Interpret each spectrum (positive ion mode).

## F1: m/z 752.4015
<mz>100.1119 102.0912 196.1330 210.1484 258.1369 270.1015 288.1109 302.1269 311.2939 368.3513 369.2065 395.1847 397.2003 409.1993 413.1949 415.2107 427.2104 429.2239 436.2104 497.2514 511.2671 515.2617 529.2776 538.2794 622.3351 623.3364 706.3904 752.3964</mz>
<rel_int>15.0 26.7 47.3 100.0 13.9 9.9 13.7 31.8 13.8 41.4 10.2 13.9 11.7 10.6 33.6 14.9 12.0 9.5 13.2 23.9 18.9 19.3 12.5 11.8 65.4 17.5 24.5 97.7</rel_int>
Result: By mass alone: 102.0912 C5H12NO+, 100.1119 C6H14N+. No formula scored well. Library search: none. Eluted at 473 s.

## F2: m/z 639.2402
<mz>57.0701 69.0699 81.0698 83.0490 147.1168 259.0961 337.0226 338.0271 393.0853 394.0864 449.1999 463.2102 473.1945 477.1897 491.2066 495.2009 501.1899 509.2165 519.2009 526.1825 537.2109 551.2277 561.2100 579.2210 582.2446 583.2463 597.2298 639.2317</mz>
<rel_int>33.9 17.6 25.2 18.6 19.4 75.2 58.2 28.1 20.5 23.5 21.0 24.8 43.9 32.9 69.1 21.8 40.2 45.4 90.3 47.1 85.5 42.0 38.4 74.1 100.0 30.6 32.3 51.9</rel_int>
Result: Mass differences fit C2H2O to 597.2298, C2H4O2 to 579.2210, C6H8O6 to 463.2102. By mass alone: 147.1168 C11H15+, 83.0490 C5H7O+, 81.0698 C6H9+, 69.0699 C5H9+, 57.0701 C4H9+. Tentative formulas, best first: C32H40NaO12+ 0.39; C34H39O12+ 0.19. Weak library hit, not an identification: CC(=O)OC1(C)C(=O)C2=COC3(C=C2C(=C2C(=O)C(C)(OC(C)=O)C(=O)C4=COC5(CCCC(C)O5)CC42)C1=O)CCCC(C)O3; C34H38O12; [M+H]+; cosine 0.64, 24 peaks. Eluted at 499 s.

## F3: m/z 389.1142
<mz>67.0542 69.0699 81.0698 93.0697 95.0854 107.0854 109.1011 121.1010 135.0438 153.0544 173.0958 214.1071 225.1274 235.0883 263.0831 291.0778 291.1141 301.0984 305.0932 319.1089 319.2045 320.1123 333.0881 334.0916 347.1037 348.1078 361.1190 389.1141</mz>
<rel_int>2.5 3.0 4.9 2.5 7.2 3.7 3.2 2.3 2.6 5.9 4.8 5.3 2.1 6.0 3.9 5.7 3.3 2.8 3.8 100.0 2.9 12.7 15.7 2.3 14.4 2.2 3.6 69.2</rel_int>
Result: Likely metal adduct ion. Confidence 0.74. Eluted at 426 s.

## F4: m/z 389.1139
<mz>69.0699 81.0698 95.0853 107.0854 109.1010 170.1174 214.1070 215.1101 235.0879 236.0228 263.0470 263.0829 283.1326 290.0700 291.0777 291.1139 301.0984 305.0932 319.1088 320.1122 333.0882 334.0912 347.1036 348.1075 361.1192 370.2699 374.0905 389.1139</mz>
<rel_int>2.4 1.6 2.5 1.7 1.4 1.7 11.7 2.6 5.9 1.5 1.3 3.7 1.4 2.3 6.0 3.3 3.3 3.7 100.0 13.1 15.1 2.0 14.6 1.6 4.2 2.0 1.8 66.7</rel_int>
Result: Likely metal adduct ion. Confidence 0.74. Eluted at 459 s.

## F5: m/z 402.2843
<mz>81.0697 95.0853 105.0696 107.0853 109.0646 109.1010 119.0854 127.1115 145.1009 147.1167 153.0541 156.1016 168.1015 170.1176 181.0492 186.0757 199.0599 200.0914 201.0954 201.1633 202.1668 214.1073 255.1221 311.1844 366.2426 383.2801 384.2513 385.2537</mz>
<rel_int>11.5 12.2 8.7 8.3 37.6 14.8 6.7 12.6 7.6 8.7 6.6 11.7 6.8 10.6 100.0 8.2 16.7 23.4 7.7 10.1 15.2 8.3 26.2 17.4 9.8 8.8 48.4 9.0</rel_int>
<ion>"C6H9+" "C7H11+" "C8H9+" "C8H11+" "C7H9O+" "C8H13+" "C9H11+" "C8H15O+" "C11H13+" "C11H15+" "C8H9O3+" "C8H14NO2+" "C9H14NO2+" "C9H16NO2+" "C9H9O4+" "C8H12NO4+" "C9H11O5+" "C9H14NO4+" "" "C15H21+" "" "C10H16NO4+" "" "" "" "" "C21H36O6+•" ""</ion>
Result: Tentative composition C21H40NO6+. Confidence 0.61. Eluted at 478 s.

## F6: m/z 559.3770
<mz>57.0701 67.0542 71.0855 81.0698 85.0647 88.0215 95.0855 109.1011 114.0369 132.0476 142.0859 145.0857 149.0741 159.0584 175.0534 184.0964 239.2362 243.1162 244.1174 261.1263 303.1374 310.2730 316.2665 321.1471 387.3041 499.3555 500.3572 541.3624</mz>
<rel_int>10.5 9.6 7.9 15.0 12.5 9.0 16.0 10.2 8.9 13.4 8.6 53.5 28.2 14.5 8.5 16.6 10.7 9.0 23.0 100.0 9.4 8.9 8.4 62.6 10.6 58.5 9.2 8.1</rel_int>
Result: Mass differences fit C2H4O2 to 499.3555. Tentative formulas, best first: C29H55N2O6S+ 0.55. If right, neutral C29H54N2O6S, [M+H]+. Under C29H55N2O6S+: fragment formulas: 499.3555 C27H51N2O4S+, 387.3041 C21H43N2O2S+, 321.1471 C13H25N2O5S+, 316.2665 C18H38NOS+, 310.2730 C19H36NO2+, 244.1174 C11H18NO5+, 239.2362 C16H31O+, 184.0964 C9H14NO3+, 159.0584 C6H11N2OS+, 149.0741 C5H13N2OS+, 145.0857 C7H13O3+, 142.0859 C7H12NO2+, 132.0476 C5H10NOS+, 114.0369 C5H8NS+, 109.1011 C8H13+, 95.0855 C7H11+, 88.0215 C3H6NS+, 85.0647 C5H9O+, 81.0698 C6H9+, 71.0855 C5H11+, 67.0542 C5H7+, 57.0701 C4H9+. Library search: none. Eluted at 512 s.

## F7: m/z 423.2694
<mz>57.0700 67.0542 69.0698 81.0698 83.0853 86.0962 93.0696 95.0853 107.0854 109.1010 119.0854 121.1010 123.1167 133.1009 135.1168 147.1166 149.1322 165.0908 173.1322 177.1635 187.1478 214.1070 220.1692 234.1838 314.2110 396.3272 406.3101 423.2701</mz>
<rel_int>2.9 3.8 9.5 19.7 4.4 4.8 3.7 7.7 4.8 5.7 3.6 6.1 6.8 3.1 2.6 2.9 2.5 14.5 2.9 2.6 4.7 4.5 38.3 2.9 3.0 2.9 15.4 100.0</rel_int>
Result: By mass alone: 173.1322 C13H17+, 149.1322 C11H17+, 147.1166 C11H15+, 135.1168 C10H15+, 133.1009 C10H13+, 123.1167 C9H15+, 121.1010 C9H13+, 119.0854 C9H11+, 109.1010 C8H13+, 107.0854 C8H11+, 95.0853 C7H11+, 93.0696 C7H9+, 86.0962 C5H12N+, 83.0853 C6H11+, 81.0698 C6H9+, 69.0698 C5H9+, 67.0542 C5H7+, 57.0700 C4H9+. No formula scored well. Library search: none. Eluted at 495 s.

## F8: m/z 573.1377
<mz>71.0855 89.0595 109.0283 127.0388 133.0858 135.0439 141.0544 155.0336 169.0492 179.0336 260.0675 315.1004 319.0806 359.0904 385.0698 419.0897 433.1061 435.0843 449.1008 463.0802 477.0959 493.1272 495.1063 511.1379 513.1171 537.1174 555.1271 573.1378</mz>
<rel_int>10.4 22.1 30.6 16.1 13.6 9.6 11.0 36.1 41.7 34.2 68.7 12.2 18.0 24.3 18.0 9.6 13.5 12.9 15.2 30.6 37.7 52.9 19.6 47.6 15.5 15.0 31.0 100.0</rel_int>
<ion>"C5H11+" "C4H9O2+" "C6H5O2+" "C6H7O3+" "" "C8H7O2+" "C7H9O3+" "C7H7O4+" "C8H9O4+" "C9H7O4+" "C14H12O5+•" "C21H15O3+" "C16H15O7+" "C22H15O5+" "C23H13O6+" "C27H15O5+" "C28H17O5+" "C27H15O6+" "C28H17O6+" "C28H15O7+" "C29H17O7+" "C30H21O7+" "C29H19O8+" "C30H23O8+" "C29H21O9+" "C31H21O9+" "C31H23O10+" "C31H25O11+ precursor"</ion>
Result: [M+H]+ of C31H24O11; probably Xanthoquinodin A1, COC(=O)C12Oc3cc4c(c(O)c3C(O)=C1C(=O)CCC2O)C1C=CC2(C4)C(=O)c3cc(C)cc(O)c3C(O)=C2C1=O or a near isomer. Confidence 0.83. Eluted at 426 s.
Chance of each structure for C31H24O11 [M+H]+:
- Xanthoquinodin A1, COC(=O)C12Oc3cc4c(c(O)c3C(O)=C1C(=O)CCC2O)C1C=CC2(C4)C(=O)c3cc(C)cc(O)c3C(O)=C2C1=O (0.32)
- Xanthoquinodin B9, COC(=O)C12Oc3c(c(O)cc4c3C3C=CC5(C4)C(=O)c4cc(C)cc(O)c4C(O)=C5C3=O)C(O)=C1C(=O)CCC2O (0.05)
- none of these (0.63)

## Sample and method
Organism or sample type: Alternaria
Acquired on: Q Exactive
Preparation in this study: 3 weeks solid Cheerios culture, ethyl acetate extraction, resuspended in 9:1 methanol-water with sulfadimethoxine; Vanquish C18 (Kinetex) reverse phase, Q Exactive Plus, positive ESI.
Extract: ethyl acetate
Time: 3 weeks
Material: fungal culture extract
Method: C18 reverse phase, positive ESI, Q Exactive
Title: Chemical and Genetic Fungal Diversity
